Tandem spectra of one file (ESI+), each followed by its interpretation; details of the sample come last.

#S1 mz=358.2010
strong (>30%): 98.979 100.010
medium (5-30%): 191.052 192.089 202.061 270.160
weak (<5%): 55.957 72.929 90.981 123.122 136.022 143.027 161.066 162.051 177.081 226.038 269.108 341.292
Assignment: Tentative composition C21H28NO4+. Much of the strong signal is not assigned to this ion. Elutes at 11.8 min.

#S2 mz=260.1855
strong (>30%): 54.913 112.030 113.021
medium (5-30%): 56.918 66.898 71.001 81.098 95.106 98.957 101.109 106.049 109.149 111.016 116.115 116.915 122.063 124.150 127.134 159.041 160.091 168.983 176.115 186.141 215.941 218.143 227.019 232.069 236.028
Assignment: Tentative composition C13H26NO4+. Much of the strong signal is not assigned to this ion. Elutes at 11.8 min.

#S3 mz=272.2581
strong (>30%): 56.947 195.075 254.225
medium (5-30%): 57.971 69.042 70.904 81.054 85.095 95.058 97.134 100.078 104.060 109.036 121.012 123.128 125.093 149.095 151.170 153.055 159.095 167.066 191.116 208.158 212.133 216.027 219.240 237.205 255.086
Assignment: Tentative composition C16H34NO2+. Much of the strong signal is not assigned to this ion. Elutes at 11.8 min.

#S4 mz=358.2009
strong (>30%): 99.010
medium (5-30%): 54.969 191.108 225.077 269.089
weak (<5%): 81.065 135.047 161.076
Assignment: Tentative composition C21H28NO4+. A better scan would help confirm this. Much of the strong signal is not assigned to this ion. Elutes at 11.8 min.

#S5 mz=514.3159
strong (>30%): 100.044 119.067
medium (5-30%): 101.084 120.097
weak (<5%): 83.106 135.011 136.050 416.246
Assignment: Tentative composition C30H44NO6+. A better scan would help confirm this. Much of the strong signal is not assigned to this ion. Elutes at 11.8 min.

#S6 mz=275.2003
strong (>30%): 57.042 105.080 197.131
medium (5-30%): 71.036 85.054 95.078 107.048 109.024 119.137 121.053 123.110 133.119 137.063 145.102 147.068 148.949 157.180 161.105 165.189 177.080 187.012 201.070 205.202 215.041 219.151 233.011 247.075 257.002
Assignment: Tentative composition C18H27O2+. Elutes at 11.8 min.

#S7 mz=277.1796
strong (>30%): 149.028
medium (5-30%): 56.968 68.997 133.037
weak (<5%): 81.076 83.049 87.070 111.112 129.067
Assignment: Tentative composition C17H25O3+. Another ion of the same compound would help confirm this. Much of the strong signal is not assigned to this ion. Elutes at 11.8 min.

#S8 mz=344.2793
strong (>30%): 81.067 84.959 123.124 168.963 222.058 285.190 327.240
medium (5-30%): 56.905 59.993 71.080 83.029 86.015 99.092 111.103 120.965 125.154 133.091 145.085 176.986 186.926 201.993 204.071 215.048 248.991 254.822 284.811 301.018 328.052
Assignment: Tentative composition C19H38NO4+. Much of the strong signal is not assigned to this ion. Elutes at 11.8 min.

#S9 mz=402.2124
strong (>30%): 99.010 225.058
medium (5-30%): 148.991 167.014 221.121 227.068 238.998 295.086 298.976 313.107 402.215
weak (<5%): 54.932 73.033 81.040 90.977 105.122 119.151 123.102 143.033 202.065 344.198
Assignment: Reads as siloxane background ion. A better scan would help confirm this. Elutes at 11.8 min.

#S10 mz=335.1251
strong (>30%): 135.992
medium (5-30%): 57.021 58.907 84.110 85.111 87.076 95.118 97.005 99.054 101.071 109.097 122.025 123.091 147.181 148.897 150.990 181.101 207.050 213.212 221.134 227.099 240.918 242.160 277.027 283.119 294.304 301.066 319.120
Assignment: Formula: undetermined. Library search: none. Elutes at 11.8 min.

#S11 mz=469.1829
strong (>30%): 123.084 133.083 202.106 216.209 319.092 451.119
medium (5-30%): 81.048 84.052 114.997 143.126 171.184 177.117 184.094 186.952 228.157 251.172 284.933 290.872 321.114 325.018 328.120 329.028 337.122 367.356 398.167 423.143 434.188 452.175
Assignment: Tentative composition C24H30NaO8+. Another ion of the same compound would help confirm this. Elutes at 11.8 min.

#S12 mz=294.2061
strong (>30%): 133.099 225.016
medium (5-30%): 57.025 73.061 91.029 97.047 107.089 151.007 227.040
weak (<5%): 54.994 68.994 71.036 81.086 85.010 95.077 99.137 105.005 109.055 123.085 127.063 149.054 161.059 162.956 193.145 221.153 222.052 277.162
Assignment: Tentative composition C17H28NO3+. Much of the strong signal is not assigned to this ion. Elutes at 11.8 min.

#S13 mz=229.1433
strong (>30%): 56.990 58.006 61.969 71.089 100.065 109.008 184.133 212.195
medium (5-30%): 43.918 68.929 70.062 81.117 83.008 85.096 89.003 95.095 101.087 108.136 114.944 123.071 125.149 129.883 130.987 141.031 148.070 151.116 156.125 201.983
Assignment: Formula: undetermined. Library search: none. Elutes at 11.8 min.

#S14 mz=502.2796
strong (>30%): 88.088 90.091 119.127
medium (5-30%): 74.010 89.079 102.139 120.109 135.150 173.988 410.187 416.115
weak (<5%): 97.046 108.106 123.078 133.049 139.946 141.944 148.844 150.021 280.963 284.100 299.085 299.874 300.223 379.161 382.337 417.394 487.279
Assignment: Tentative composition C28H40NO7+. Elutes at 11.8 min.
Peak formulas, by exact mass: 133.049 C5H9O4+; 90.091 C4H12NO+

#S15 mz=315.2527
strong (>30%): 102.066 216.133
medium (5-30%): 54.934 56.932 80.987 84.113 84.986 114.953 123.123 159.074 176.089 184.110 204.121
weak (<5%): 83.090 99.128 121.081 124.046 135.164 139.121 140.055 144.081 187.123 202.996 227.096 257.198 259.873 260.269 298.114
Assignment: Composition C18H35O4+; not identified further. A better scan would help confirm this. Much of the strong signal is not assigned to this ion. Elutes at 11.8 min.

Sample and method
Organism or sample type: Homo sapiens
Instrument: Orbitrap Eclipse
Preparation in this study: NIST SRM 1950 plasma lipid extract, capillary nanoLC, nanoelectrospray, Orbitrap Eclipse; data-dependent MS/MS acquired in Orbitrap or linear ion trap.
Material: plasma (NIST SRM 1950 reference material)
Method: MS/MS in quadrupole linear ion trap
Data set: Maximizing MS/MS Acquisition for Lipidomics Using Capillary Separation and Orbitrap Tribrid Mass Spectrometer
